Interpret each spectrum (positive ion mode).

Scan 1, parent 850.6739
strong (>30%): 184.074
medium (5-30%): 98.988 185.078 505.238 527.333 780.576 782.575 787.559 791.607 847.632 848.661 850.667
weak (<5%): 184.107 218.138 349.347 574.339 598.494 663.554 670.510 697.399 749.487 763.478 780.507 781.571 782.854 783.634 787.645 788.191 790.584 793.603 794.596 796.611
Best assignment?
Likely formula C50H92NO7P ([M+H]+, ion C50H93NO7P+). Likely class: Glycerophospholipids. This scan alone may not settle the call. Confidence 0.86. Elutes at 13.1 min.
Peak assignments: m/z 218.138 C10H20NO4+; m/z 349.347 C24H45O+; m/z 791.607 C47H84O7P+ loss of C3H9N

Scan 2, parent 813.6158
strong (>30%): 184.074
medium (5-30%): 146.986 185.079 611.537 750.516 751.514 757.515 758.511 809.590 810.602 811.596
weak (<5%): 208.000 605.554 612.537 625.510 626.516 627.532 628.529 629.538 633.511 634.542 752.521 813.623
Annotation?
Tentative composition C46H87NO8P+. What was isolated is the M+1 isotope of that ion. Confidence 0.60. Elutes at 12.9 min.

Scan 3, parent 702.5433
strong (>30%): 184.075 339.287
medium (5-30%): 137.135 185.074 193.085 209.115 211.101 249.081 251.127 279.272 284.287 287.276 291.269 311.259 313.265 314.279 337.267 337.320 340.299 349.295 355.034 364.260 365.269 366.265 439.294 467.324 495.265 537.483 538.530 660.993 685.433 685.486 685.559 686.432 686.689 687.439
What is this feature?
Tentative composition C39H77NO7P+. Likely class: Glycerophospholipids. Confidence 0.58. Elutes at 13.0 min.
Peak assignments: m/z 193.085 C11H13O3+; m/z 251.127 C14H19O4+; m/z 279.272 C19H35O+; m/z 287.276 C21H35+; m/z 291.269 C20H35O+; m/z 311.259 C19H35O3+; m/z 364.260 C18H39NO4P+; m/z 365.269 C22H37O4+; m/z 366.265 C21H36NO4+

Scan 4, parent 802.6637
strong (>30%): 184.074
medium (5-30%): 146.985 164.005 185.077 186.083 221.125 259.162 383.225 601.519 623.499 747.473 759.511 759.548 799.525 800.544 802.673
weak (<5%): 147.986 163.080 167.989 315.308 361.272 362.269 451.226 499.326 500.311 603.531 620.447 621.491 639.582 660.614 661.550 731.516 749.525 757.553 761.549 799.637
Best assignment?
A weak lead: PC O-38:1, C46H92NO7P, [M+H]+. This scan alone may not settle the call. Confidence 0.69. Elutes at 12.9 min.
Peak assignments: m/z 146.985 C4H4O4P+; m/z 621.491 C34H70O7P+ loss of C12H23N; m/z 623.499 C34H72O7P+ loss of C12H21N; m/z 802.673 precursor

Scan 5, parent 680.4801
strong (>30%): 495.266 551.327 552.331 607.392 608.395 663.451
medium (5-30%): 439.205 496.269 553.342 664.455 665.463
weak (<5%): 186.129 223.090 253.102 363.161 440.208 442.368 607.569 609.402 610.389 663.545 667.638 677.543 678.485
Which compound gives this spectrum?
Tentative composition C42H67NO4P+. Likely class: Organic phosphoric acids and derivatives. Confidence 0.75. Elutes at 13.0 min.
Peak assignments: m/z 439.205 C26H32O4P+; m/z 495.266 C30H40O4P+ loss of C12H27N; m/z 551.327 C34H48O4P+ loss of C8H19N; m/z 553.342 C34H50O4P+ loss of C8H17N; m/z 607.392 C38H56O4P+ loss of C4H11N; m/z 663.451 C42H64O4P+ loss of NH3

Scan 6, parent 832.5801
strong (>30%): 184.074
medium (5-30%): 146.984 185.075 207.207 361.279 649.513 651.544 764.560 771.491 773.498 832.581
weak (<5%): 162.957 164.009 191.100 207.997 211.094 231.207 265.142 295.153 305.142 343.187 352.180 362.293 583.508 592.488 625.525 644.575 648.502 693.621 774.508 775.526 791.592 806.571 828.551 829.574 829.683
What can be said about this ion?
Probably PC 40:7, C48H82NO8P, as [M+H]+. Confidence 0.82. Elutes at 12.8 min.
Peak assignments: m/z 146.984 C4H4O4P+; m/z 764.560 C44H79NO7P+ loss of C4H4O; m/z 774.508 C44H73NO8P+ loss of C4H10; m/z 775.526 C45H76O8P+ loss of C3H7N; m/z 832.581 precursor

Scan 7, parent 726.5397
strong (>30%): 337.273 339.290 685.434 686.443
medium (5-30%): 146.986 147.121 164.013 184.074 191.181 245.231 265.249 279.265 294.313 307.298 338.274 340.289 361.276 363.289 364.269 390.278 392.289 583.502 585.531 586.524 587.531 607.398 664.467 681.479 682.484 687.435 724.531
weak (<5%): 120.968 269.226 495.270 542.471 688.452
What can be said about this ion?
Ion formula C41H77NO7P+; adduct and structure open. This scan alone may not settle the call. Some main peaks are unassigned, so the spectrum may be mixed. Elutes at 13.1 min.

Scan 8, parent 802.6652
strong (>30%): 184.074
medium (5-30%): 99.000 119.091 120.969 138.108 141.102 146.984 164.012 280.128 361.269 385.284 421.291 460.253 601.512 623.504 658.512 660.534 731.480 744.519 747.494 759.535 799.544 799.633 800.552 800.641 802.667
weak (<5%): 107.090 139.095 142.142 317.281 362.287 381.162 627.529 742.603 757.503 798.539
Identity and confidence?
Probably PC O-38:1, C46H92NO7P, as [M+H]+. Confidence 0.74. Elutes at 13.0 min.
Peak assignments: m/z 120.969 C2H2O4P+; m/z 146.984 C4H4O4P+; m/z 623.504 C34H72O7P+ loss of C12H21N; m/z 660.534 C37H75NO6P+ loss of C9H18O; m/z 802.667 precursor

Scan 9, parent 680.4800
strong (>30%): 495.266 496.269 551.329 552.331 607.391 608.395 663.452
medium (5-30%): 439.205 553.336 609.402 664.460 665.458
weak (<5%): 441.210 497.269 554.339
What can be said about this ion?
Tentative composition C42H67NO4P+. Likely class: Organic phosphoric acids and derivatives. Confidence 0.75. Elutes at 13.0 min.
Peak assignments: m/z 439.205 C26H32O4P+; m/z 495.266 C30H40O4P+ loss of C12H27N; m/z 551.329 C34H48O4P+ loss of C8H19N; m/z 607.391 C38H56O4P+ loss of C4H11N; m/z 663.452 C42H64O4P+ loss of NH3

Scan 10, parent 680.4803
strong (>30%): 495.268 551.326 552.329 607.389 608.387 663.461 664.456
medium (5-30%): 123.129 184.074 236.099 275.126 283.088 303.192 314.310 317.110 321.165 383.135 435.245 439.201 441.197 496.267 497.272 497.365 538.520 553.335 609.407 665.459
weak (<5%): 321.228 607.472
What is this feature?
Tentative composition C42H67NO4P+. Likely class: Organic phosphoric acids and derivatives. Confidence 0.86. Elutes at 13.0 min.
Peak assignments: m/z 439.201 C26H32O4P+; m/z 495.268 C30H40O4P+ loss of C12H27N; m/z 496.267 C29H39NO4P+ loss of C13H28; m/z 551.326 C34H48O4P+ loss of C8H19N; m/z 552.329 C33H47NO4P+ loss of C9H20; m/z 607.389 C38H56O4P+ loss of C4H11N; m/z 608.387 C37H55NO4P+ loss of C5H12; m/z 609.407 C38H58O4P+ loss of C4H9N; m/z 663.461 C42H64O4P+ loss of NH3; m/z 664.456 C41H63NO4P+ loss of CH4

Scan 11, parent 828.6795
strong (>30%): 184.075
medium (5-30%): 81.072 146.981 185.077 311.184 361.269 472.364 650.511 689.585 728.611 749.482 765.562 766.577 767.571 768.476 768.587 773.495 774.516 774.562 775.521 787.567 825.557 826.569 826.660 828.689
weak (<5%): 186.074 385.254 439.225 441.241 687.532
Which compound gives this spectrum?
Likely formula C48H94NO7P ([M+H]+, ion C48H95NO7P+). This scan alone may not settle the call. Confidence 0.85. Elutes at 12.9 min.
Peak assignments: m/z 650.511 C35H73NO7P+ loss of C13H22; m/z 687.532 C39H76O7P+ loss of C9H19N; m/z 689.585 C40H82O6P+ loss of C8H13NO; m/z 728.611 C46H83NO3P+ loss of C2H12O4; m/z 828.689 precursor

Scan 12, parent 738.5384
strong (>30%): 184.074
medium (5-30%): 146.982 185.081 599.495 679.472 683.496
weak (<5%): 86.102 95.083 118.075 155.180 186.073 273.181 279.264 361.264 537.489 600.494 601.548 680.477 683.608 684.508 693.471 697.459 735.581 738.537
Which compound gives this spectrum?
Probably PC O-34:5, C42H76NO7P, as [M+H]+. Confidence 0.74. Elutes at 12.8 min.
Peak assignments: m/z 185.081 C9H13O4+; m/z 679.472 C39H68O7P+ loss of C3H9N

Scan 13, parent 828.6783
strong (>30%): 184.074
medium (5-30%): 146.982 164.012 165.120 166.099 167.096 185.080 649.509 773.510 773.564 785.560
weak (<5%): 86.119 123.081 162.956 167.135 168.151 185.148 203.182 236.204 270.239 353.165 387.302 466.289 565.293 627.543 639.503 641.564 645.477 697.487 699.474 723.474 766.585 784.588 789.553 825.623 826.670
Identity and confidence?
A weak lead: PC O-40:2, C48H94NO7P, [M+H]+. This scan alone may not settle the call. Confidence 0.69. Elutes at 13.1 min.

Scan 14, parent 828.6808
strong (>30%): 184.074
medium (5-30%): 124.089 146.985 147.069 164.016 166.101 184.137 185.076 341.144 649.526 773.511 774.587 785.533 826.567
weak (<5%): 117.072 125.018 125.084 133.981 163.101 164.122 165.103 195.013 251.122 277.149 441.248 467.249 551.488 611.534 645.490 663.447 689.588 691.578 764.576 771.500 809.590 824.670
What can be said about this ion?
A weak lead: PC O-40:2, C48H94NO7P, [M+H]+. Confidence 0.58. Elutes at 13.0 min.
Peak assignments: m/z 117.072 C9H9+; m/z 146.985 C4H4O4P+; m/z 649.526 C36H74O7P+ loss of C12H21N; m/z 689.588 C40H82O6P+ loss of C8H13NO

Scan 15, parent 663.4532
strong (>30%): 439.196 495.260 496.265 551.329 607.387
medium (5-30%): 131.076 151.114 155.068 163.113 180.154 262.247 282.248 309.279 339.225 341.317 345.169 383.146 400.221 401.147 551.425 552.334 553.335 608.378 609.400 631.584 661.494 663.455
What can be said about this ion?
[M+H]+ of C42H63O4P; best candidate, uncertain: Tris(2,4-di-tert-butylphenyl)phosphate, CC(C)(C)c1ccc(OP(=O)(Oc2ccc(C(C)(C)C)cc2C(C)(C)C)Oc2ccc(C(C)(C)C)cc2C(C)(C)C)c(C(C)(C)C)c1. Elutes at 13.0 min.

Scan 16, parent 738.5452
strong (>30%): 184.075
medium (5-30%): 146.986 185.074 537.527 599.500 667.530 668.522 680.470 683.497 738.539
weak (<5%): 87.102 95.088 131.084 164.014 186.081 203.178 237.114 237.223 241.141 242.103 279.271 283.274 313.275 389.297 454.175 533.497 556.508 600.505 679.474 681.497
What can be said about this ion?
Likely formula C42H76NO7P ([M+H]+, ion C42H77NO7P+). Likely class: Glycerophospholipids. Confidence 0.88. Elutes at 12.9 min.
Peak assignments: m/z 146.986 C4H4O4P+; m/z 537.527 C35H69O3+; m/z 600.505 C38H66NO4+ loss of C4H11O3P; m/z 679.474 C39H68O7P+ loss of C3H9N; m/z 680.470 C38H67NO7P+ loss of C4H10; m/z 683.497 C39H72O7P+ loss of C3H5N; m/z 738.539 precursor

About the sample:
Sample origin: Homo sapiens
MS platform: maXis
Study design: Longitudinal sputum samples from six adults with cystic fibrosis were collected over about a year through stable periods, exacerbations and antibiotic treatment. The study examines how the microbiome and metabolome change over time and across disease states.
Clinical group: cystic fibrosis
Material: sputum
Extract: ethyl acetate and methanol
Method: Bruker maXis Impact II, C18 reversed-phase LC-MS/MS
Study: Longitudinal CF Sputum Samples
Keywords: Cystic Fibrosis
